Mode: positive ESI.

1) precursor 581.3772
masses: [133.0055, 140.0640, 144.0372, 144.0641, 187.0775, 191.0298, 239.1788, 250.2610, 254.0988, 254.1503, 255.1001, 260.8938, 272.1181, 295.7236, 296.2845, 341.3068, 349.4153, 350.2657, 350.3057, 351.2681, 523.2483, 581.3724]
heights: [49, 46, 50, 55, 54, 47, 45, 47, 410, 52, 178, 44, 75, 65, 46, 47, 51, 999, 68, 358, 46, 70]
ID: Tentative composition C29H54N2NaO8+. Class: Organooxygen compounds. tR 7.2 min.
Candidates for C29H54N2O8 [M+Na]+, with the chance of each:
  CCCCCCCCCCCCCC(=O)NC(C(=O)OC1OC(CO)C(O)C(O)C1NC(=O)CCC)C(C)C 0.38
  something else 0.62
Peak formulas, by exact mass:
  581.3724 C29H54N2NaO8+ (precursor)
  350.3057 C22H40NO2+
  341.3068 C21H41O3+
  254.0988 C10H17NNaO5+
  239.1788 C18H23+
  144.0641 C6H10NO3+

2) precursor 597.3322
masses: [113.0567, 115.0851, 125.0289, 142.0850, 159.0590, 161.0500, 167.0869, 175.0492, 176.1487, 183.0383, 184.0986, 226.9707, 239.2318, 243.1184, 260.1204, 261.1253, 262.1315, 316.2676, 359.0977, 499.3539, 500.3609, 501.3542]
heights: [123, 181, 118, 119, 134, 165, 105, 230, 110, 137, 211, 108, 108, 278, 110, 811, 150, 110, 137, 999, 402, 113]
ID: [M+H]+ of C27H53N2O8PS; probably hexadecanoyl-4'-phosphopantetheine, CCCCCCCCCCCCCCCC(=O)SCCNC(=O)CCNC(=O)C(O)C(C)(C)COP(=O)(O)O or a near isomer. tR 7.7 min.
Candidates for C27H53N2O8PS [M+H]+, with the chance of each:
  hexadecanoyl-4'-phosphopantetheine, CCCCCCCCCCCCCCCC(=O)SCCNC(=O)CCNC(=O)C(O)C(C)(C)COP(=O)(O)O 0.72
  something else 0.28
Peak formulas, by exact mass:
  499.3539 C27H51N2O4S+ (H3PO4 lost)
  316.2676 C18H38NOS+
  175.0492 C9H7N2O2+
  167.0869 C10H15S+
  159.0590 C6H11N2OS+
  142.0850 C7H12NO2+
  115.0851 C5H11N2O+

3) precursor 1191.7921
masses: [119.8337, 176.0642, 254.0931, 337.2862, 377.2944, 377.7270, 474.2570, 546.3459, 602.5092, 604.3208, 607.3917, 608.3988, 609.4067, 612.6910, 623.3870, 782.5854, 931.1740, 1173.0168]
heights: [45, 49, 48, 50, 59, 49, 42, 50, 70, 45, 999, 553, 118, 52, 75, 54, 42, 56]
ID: Tentative composition C62H112N4NaO16+. Another ion of the same compound would help confirm this. Much of the strong signal is not assigned to this ion. tR 7.4 min.

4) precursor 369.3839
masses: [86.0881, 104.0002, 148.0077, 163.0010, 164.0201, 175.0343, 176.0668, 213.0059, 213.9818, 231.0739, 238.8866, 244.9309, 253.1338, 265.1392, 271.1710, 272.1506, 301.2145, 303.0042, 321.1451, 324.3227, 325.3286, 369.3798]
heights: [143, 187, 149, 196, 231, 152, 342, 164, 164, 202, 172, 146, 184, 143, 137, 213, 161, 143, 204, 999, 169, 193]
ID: Tentative composition C23H49N2O+. tR 13.1 min.

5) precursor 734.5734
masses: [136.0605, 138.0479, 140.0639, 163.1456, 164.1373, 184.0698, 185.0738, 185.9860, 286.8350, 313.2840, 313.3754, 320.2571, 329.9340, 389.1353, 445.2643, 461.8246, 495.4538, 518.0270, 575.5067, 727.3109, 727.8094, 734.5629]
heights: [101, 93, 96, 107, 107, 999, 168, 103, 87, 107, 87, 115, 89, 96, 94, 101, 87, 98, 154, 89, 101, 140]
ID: Tentative composition C40H81NO8P+. tR 13.3 min.

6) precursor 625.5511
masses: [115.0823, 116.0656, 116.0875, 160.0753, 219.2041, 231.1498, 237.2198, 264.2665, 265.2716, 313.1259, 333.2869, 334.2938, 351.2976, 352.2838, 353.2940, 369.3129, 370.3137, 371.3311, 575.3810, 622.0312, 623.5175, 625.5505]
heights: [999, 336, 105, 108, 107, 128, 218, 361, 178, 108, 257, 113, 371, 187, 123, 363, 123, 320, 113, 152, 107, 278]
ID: Tentative composition C37H73N2O5+. Much of the strong signal is not assigned to this ion. tR 10.0 min.

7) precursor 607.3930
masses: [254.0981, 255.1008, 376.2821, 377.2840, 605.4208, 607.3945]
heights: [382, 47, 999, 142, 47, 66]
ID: Tentative composition C31H56N2NaO8+. Class: Organooxygen compounds. tR 7.4 min.
Candidates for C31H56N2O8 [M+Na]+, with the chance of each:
  N-Butylglucosamine ester derivative A, CCCCCCCCC=CCCCCCC(=O)NC(C(=O)OC1OC(CO)C(O)C(O)C1NC(=O)CCC)C(C)C 0.18
  something else 0.82
Peak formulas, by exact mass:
  607.3945 C31H56N2NaO8+ (precursor)
  254.0981 C10H17NNaO5+

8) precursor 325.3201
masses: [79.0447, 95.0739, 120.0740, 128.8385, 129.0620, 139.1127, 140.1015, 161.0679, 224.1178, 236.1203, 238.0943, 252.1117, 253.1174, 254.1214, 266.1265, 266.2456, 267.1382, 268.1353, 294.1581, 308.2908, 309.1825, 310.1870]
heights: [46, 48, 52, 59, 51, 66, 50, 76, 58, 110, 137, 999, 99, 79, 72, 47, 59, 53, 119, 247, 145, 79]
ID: Losses from the precursor: NH3 to 308.2908. Small ions: 139.1127 C9H15O+. No formula scored well. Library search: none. tR 6.3 min.

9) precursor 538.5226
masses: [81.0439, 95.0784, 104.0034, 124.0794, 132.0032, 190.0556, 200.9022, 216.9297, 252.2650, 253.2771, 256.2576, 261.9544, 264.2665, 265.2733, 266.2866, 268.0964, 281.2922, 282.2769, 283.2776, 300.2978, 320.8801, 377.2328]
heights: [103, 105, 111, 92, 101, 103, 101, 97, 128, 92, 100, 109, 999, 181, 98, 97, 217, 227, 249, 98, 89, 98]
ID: Tentatively the lipid Cer 34:1;O2 (C34H67NO3, [M+H]+). tR 13.1 min.
Peak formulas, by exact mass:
  282.2769 C18H36NO+
  264.2665 C18H34N+

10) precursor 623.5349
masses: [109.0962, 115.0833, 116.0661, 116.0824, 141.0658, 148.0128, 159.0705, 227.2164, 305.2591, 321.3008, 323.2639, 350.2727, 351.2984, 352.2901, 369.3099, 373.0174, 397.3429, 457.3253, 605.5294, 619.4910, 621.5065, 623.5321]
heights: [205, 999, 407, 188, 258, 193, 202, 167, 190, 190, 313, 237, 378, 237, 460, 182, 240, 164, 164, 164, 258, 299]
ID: Tentative composition C37H71N2O5+. tR 12.4 min.

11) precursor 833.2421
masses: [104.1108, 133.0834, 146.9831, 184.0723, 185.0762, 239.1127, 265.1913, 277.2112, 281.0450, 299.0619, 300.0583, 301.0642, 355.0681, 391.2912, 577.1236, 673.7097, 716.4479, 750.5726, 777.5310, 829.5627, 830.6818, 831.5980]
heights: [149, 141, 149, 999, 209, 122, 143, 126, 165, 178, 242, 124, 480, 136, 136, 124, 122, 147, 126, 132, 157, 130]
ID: Reads as siloxane background ion. A better scan would help confirm this. tR 10.8 min.

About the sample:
Organism listed for the study: Homo sapiens
MS platform: maXis
Study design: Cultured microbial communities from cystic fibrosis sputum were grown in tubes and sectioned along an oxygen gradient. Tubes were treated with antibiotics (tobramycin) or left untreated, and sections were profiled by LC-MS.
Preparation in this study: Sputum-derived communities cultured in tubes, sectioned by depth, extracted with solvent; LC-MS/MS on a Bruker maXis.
Treatment: untreated
Material: sputum culture section
Title: 3D WinCF Tubes
